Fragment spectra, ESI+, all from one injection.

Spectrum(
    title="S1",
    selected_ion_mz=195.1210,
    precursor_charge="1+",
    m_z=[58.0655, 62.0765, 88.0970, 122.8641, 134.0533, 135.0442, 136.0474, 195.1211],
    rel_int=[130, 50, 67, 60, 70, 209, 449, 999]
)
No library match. No confident formula. Mass differences fit C3H9N to 136.0474. Fragments with one fitting formula: 58.0655 C3H8N+. Retention time: 138 s.

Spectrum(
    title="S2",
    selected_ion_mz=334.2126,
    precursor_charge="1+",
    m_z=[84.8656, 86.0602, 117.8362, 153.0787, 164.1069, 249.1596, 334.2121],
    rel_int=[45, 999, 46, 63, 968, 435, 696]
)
C18H28N3O3+; most likely C18H27N3O3 as [M+H]+. No structure assigned. Retention time: 148 s.
Fragment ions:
  334.2121: precursor
  249.1596: C14H21N2O2+
  164.1069: C10H14NO+
  86.0602: C4H8NO+

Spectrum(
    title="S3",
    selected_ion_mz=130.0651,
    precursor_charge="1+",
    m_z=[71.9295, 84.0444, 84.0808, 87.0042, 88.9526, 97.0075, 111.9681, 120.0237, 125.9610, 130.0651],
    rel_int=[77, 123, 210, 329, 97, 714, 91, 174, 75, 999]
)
Tentative composition C9H8N+. Much of the strong signal is not assigned to this ion. Retention time: 195 s.

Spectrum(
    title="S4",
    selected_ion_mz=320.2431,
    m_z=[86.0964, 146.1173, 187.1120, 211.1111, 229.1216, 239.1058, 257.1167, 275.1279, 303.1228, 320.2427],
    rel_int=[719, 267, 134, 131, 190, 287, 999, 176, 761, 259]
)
Tentative composition C16H34NO5+. Another ion of the same compound would help confirm this. Much of the strong signal is not assigned to this ion. Retention time: 153 s.

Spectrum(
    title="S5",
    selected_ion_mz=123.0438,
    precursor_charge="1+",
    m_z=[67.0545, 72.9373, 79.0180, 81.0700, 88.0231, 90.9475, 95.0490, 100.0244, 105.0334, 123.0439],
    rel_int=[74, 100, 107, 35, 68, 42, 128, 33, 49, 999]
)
C7H7O2+; most likely C7H6O2 as [M+H]+. No structure assigned. Retention time: 167 s.
Fragment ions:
  123.0439: precursor
  105.0334: C7H5O+
  95.0490: C6H7O+
  79.0180: C5H3O+
  67.0545: C5H7+

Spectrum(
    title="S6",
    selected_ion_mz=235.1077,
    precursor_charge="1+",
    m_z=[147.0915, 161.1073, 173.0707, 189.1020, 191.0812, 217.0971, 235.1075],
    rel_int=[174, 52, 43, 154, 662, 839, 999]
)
Tentatively 4-(2-hydroxyethyl)-6,7-dimethyl-1H-quinoxaline-2,3-dione, Cc1cc2[nH]c(=O)c(=O)n(CCO)c2cc1C (C12H14N2O3, [M+H]+). Retention time: 173 s.
Fragment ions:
  235.1075: precursor
  217.0971: C12H13N2O2+
  191.0812: C10H11N2O2+
  189.1020: C11H13N2O+
  173.0707: C10H9N2O+
  161.1073: C10H13N2+
  147.0915: C9H11N2+
Structure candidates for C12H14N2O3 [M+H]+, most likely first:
  4-(2-hydroxyethyl)-6,7-dimethyl-1H-quinoxaline-2,3-dione, Cc1cc2[nH]c(=O)c(=O)n(CCO)c2cc1C 0.59
  not listed 0.41

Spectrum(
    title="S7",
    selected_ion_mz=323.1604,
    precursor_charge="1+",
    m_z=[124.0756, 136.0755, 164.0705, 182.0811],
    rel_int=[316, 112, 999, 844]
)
Tentative composition C16H23N2O5+. Retention time: 171 s.
Fragment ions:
  182.0811: C9H12NO3+
  164.0705: C9H10NO2+
  136.0755: C8H10NO+
  124.0756: C7H10NO+

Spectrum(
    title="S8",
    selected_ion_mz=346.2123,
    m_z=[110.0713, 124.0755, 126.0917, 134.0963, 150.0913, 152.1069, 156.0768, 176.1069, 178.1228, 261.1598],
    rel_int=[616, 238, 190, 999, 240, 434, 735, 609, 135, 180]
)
Composition C19H28N3O3+; not identified further. This scan alone may not settle the call. Retention time: 148 s.
Fragment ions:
  261.1598: C15H21N2O2+
  178.1228: C11H16NO+
  176.1069: C11H14NO+
  156.0768: C6H10N3O2+
  152.1069: C9H14NO+
  150.0913: C9H12NO+
  134.0963: C9H12N+
  126.0917: C7H12NO+
  124.0755: C7H10NO+
  110.0713: C5H8N3+

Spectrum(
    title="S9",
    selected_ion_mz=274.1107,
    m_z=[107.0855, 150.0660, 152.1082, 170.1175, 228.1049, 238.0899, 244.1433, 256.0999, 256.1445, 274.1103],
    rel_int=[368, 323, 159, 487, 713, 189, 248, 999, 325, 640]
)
Tentative composition C12H20NO4S+. Another ion of the same compound would help confirm this. Retention time: 140 s.
Fragment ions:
  274.1103: precursor
  256.0999: C12H18NO3S+
  238.0899: C12H16NO2S+
  228.1049: C11H18NO2S+
  170.1175: C9H16NO2+
  107.0855: C8H11+

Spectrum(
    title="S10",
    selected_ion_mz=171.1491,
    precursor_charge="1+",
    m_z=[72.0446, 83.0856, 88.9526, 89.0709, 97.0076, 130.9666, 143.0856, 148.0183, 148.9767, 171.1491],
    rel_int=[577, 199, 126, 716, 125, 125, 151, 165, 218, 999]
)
Likely 3-Cyclohexyl-1,1-dimethylurea, CN(C)C(=O)NC1CCCCC1 (C9H18N2O, [M+H]+). Retention time: 200 s.
Fragment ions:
  171.1491: precursor
  89.0709: C3H9N2O+
  83.0856: C6H11+
  72.0446: C3H6NO+
Structure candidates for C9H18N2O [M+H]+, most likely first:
  3-Cyclohexyl-1,1-dimethylurea, CN(C)C(=O)NC1CCCCC1 0.71
  not listed 0.29

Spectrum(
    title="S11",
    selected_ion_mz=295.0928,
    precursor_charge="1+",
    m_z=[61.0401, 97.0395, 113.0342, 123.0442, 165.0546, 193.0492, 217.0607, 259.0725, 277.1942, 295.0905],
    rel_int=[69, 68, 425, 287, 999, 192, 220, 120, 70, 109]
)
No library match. Candidate ion formulas, none certain: C13H15N2O6+ (score 0.43, explains 84%). Mass differences fit 2 H2O to 259.0725. Fragments with one fitting formula: 123.0442 C7H7O2+, 113.0342 C4H5N2O2+, 97.0395 C4H5N2O+. Retention time: 148 s.

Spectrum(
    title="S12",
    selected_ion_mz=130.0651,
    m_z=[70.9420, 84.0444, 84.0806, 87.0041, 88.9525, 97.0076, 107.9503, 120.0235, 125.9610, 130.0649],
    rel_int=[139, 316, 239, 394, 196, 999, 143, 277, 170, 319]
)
Tentative composition C9H8N+. This scan alone may not settle the call. Much of the strong signal is not assigned to this ion. Retention time: 138 s.

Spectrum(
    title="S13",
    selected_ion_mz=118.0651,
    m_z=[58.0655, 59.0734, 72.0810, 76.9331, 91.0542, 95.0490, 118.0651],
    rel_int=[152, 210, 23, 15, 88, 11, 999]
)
Composition C8H8N+; not identified further. Possibly formed in the source. Retention time: 180 s.

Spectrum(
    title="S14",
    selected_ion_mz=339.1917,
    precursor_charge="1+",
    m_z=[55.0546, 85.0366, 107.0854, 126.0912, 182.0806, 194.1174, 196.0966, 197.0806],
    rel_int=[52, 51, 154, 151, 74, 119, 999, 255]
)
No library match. Candidate ion formulas, none certain: C17H27N2O5+ (score 0.67, explains 93%). If right, neutral C17H26N2O5, [M+H]+. Assuming C17H27N2O5+: fragments: 197.0806 C10H13O4+, 196.0966 C10H14NO3+, 194.1174 C11H16NO2+, 182.0806 C9H12NO3+, 126.0912 C7H12NO+, 107.0854 C8H11+, 55.0546 C4H7+. Retention time: 169 s.

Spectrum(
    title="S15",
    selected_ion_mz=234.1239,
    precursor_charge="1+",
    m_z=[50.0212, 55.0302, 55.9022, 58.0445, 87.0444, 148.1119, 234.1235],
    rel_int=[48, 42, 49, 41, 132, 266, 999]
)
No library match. Candidate ion formulas, none certain: C12H16N3O2+ (score 0.26, explains 51%). Fragments with one fitting formula: 148.1119 C10H14N+, 87.0444 C4H7O2+. Retention time: 136 s.

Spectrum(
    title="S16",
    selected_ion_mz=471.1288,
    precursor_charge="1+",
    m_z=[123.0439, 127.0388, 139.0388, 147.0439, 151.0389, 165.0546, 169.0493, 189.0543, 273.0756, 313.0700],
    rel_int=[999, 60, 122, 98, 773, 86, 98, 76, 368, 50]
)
Tentative composition C24H23O10+. Retention time: 167 s.
Fragment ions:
  313.0700: C17H13O6+
  273.0756: C15H13O5+
  189.0543: C11H9O3+
  169.0493: C8H9O4+
  165.0546: C9H9O3+
  151.0389: C8H7O3+
  147.0439: C9H7O2+
  139.0388: C7H7O3+
  127.0388: C6H7O3+
  123.0439: C7H7O2+

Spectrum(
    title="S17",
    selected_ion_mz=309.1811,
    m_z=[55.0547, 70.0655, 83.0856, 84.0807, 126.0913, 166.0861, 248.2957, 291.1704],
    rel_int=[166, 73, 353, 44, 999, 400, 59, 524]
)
C16H25N2O4+; most likely C16H24N2O4 as [M+H]+. No structure assigned. This scan alone may not settle the call. Retention time: 197 s.
Fragment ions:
  291.1704: C16H23N2O3+
  166.0861: C9H12NO2+
  126.0913: C7H12NO+
  84.0807: C5H10N+
  83.0856: C6H11+
  70.0655: C4H8N+
  55.0547: C4H7+

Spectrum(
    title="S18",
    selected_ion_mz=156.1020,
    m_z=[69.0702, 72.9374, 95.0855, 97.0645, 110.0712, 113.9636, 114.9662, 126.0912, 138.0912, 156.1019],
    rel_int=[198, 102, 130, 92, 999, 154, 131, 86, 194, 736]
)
C8H14NO2+; most likely C8H13NO2 as [M+H]+. No structure assigned. Retention time: 133 s.

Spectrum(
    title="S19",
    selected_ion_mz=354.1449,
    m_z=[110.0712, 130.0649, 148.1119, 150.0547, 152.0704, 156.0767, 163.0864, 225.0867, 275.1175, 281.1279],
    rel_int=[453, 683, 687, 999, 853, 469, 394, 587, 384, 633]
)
Tentatively Cc1ncc(CO)c(C2NC(C(=O)O)Cc3c2[nH]c2ccccc32)c1O (C19H19N3O4, [M+H]+). Retention time: 155 s.
Fragment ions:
  281.1279: C17H17N2O2+
  275.1175: C18H15N2O+
  225.0867: C10H13N2O4+
  163.0864: C9H11N2O+
  156.0767: C6H10N3O2+
  152.0704: C8H10NO2+
  150.0547: C8H8NO2+
  148.1119: C10H14N+
  130.0649: C9H8N+
  110.0712: C5H8N3+
Structure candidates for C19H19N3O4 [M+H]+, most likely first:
  Cc1ncc(CO)c(C2NC(C(=O)O)Cc3c2[nH]c2ccccc32)c1O 0.54
  not listed 0.46

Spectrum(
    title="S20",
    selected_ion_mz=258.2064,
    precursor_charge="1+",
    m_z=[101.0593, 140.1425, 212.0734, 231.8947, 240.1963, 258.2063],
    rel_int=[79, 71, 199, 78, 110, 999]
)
C14H28NO3+; most likely C14H27NO3 as [M+H]+. No structure assigned. Retention time: 168 s.

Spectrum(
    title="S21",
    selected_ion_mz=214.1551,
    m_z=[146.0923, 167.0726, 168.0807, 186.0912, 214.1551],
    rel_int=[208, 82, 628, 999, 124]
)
Tentative composition C10H20N3O2+. This scan alone may not settle the call. Much of the strong signal is not assigned to this ion. Retention time: 124 s.

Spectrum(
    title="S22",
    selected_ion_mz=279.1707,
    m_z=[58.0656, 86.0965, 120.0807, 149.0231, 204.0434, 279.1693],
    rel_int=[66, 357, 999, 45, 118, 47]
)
[M+H]+ of C15H22N2O3; a weak lead is H-Ile-Phe, CCC(C)C(N)C(=O)NC(Cc1ccccc1)C(=O)O or something close to it. Class: Carboxylic acids and derivatives. Retention time: 164 s.
Fragment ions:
  279.1693: precursor
  149.0231: C8H5O3+
  120.0807: C8H10N+
  86.0965: C5H12N+
  58.0656: C3H8N+
Structure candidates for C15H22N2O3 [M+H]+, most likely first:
  H-Leu-Phe-OH, CC(C)CC(N)C(=O)NC(Cc1ccccc1)C(=O)O 0.12
  H-Phe-Leu-OH, CC(C)CC(NC(=O)C(N)Cc1ccccc1)C(=O)O 0.06
  H-Ile-Phe, CCC(C)C(N)C(=O)NC(Cc1ccccc1)C(=O)O 0.05
  Phenylalanylisoleucine, CCC(C)C(NC(=O)C(N)Cc1ccccc1)C(=O)O 0.03
  not listed 0.74

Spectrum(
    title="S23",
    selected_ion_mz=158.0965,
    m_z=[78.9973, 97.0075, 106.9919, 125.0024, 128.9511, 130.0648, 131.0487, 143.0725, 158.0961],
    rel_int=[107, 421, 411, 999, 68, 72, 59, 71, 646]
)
Composition C11H12N+; not identified further. This scan alone may not settle the call. Much of the strong signal is not assigned to this ion. Retention time: 138 s.

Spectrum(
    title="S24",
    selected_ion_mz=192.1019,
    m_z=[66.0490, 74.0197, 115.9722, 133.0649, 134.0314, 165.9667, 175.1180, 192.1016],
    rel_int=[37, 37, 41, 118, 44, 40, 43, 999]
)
Tentative composition C11H14NO2+. Retention time: 127 s.

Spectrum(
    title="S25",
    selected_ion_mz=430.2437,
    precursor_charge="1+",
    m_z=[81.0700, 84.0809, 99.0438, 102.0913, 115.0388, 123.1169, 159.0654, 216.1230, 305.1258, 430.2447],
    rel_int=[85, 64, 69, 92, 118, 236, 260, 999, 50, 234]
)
Likely COC(=O)CCC(=O)OCCN1C(C)(C)CC(OC(=O)CCC(=O)OC)CC1(C)C (C21H35NO8, [M+H]+). Retention time: 190 s.
Fragment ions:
  430.2447: precursor
  216.1230: C10H18NO4+
  159.0654: C7H11O4+
  123.1169: C9H15+
  115.0388: C5H7O3+
  102.0913: C5H12NO+
  99.0438: C5H7O2+
  84.0809: C5H10N+ tetrahydropyridinium (piperidine type)
  81.0700: C6H9+
Structure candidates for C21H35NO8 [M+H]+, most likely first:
  COC(=O)CCC(=O)OCCN1C(C)(C)CC(OC(=O)CCC(=O)OC)CC1(C)C 0.77
  not listed 0.23

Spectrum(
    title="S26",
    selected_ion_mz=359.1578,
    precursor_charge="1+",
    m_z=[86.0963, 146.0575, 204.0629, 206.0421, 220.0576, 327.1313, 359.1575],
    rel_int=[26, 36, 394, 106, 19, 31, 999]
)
Tentative composition C17H24N2NaO5+. Retention time: 190 s.
Fragment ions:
  359.1575: precursor
  327.1313: C16H20N2NaO4+
  220.0576: C9H11NNaO4+
  206.0421: C8H9NNaO4+
  204.0629: C9H11NNaO3+
  146.0575: C7H9NNaO+
  86.0963: C5H12N+

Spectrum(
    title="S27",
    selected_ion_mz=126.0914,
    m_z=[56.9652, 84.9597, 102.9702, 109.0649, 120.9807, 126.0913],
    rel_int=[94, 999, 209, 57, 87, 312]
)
Composition C7H12NO+; not identified further. Much of the strong signal is not assigned to this ion. Retention time: 136 s.

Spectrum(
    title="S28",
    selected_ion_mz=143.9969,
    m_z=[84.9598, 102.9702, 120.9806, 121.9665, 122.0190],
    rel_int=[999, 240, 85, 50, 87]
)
Reads as inorganic or metal-containing ion. Retention time: 132 s.

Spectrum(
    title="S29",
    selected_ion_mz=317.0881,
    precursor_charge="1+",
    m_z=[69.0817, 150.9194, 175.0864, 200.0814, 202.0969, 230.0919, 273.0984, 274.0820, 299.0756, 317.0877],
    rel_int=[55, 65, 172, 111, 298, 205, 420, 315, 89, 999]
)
C14H13N4O5+; most likely C14H12N4O5 as [M+H]+. No structure assigned. Retention time: 176 s.
Fragment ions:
  317.0877: precursor
  274.0820: C13H12N3O4+
  273.0984: C13H13N4O3+
  230.0919: C12H12N3O2+
  202.0969: C11H12N3O+
  200.0814: C11H10N3O+
  175.0864: C10H11N2O+
Structure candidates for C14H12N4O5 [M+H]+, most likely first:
  Cn1c(=O)n(C)c2cc(-n3cc(C(=O)O)c(=O)[nH]c3=O)ccc21 0.10
  not listed 0.90

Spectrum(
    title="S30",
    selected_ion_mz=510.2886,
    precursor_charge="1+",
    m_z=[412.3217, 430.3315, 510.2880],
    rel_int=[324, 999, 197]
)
Tentative composition C27H44NO6S+. This scan alone may not settle the call. Retention time: 197 s.
Fragment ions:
  510.2880: precursor
  430.3315: C27H44NO3+
  412.3217: C27H42NO2+

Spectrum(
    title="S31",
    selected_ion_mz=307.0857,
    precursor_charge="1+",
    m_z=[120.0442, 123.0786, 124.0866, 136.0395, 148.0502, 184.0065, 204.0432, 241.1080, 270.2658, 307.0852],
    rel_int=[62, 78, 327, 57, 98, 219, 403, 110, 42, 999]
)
Likely Cc1cc(C)nc(NS(=O)(=O)c2ccc(NC=O)cc2)n1 (C13H14N4O3S, [M+H]+). Retention time: 144 s.
Fragment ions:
  307.0852: precursor
  241.1080: C13H13N4O+
  204.0432: C6H10N3O3S+
  184.0065: C7H6NO3S+
  148.0502: C7H6N3O+
  136.0395: C7H6NO2+
  124.0866: C6H10N3+
  123.0786: C6H9N3+•
  120.0442: C7H6NO+
Structure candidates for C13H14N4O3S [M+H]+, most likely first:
  Cc1cc(C)nc(NS(=O)(=O)c2ccc(NC=O)cc2)n1 0.72
  not listed 0.28

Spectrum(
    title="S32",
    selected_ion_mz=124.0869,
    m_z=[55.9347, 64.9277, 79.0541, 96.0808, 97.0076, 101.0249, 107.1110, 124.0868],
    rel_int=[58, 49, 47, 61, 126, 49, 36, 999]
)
Tentative composition C6H10N3+. This scan alone may not settle the call. Retention time: 138 s.

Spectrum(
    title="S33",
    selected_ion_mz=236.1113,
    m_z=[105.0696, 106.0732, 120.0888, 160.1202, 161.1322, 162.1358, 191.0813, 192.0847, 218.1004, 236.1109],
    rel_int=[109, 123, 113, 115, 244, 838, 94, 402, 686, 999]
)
Tentative composition C8H15N5NaO2+. This scan alone may not settle the call. Retention time: 177 s.
Fragment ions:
  236.1109: precursor
  218.1004: C8H13N5NaO+
  192.0847: C6H11N5NaO+
Structure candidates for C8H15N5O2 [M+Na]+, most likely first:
  oxdralazine, NNc1ccc(N(CCO)CCO)nn1 0.18
  not listed 0.82

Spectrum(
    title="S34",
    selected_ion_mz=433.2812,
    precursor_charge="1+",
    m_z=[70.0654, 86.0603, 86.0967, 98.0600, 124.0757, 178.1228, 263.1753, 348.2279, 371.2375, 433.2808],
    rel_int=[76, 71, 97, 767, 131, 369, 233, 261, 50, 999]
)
Tentatively O=C1CCCN1CCC(CC(CCN1CCCC1=O)N1CCCC1=O)N1CCCC1=O (C23H36N4O4, [M+H]+). Retention time: 166 s.
Fragment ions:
  433.2808: precursor
  348.2279: C19H30N3O3+
  263.1753: C15H23N2O2+
  178.1228: C11H16NO+
  124.0757: C7H10NO+
  98.0600: C5H8NO+
  86.0967: C5H12N+
  86.0603: C4H8NO+
  70.0654: C4H8N+
Structure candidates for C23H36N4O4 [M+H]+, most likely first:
  O=C1CCCN1CCC(CC(CCN1CCCC1=O)N1CCCC1=O)N1CCCC1=O 0.70
  not listed 0.30

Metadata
Source given for the study: environmental samples
MS platform: Q Exactive
Preparation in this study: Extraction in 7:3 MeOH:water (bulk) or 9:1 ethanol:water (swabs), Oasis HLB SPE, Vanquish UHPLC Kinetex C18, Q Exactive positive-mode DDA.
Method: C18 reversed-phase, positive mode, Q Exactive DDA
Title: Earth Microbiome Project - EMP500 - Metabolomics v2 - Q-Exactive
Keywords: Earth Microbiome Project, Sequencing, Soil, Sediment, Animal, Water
